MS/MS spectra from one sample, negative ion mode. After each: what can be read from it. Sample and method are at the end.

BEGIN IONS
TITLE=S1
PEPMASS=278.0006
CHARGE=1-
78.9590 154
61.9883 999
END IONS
Candidate ion formulas, none certain: C7H9N3O5PS- (62% of fragment height). Retention 477 s. Collision energy 77.

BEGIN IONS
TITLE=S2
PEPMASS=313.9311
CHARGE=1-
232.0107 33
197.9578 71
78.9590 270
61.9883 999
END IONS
Likely inorganic or metal-containing ion. A better scan would help confirm this. Retention 477 s. Collision energy 77.

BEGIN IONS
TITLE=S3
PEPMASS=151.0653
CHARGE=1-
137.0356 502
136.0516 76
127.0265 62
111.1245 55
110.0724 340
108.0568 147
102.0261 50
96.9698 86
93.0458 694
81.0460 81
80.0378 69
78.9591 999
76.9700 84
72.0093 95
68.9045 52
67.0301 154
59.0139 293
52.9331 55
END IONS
Low-mass fragments fit 72.0093 C2H2NO2-. The spectrum may be mixed. Retention 478 s. Collision energy 77.

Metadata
Organism: Mus musculus
Acquired on: Thermo orbitrap exploris 240
Run details: treatment: 13C-labelled BCAA (Leu, Ile, Val) tracer; genotype: control (empty vector); time: 6 h; material: differentiated brown adipocytes; chromatography: HILIC; ACQUITY UPLC BEH Amide (100 × 2.1mm, 1.7um); Cell
Title: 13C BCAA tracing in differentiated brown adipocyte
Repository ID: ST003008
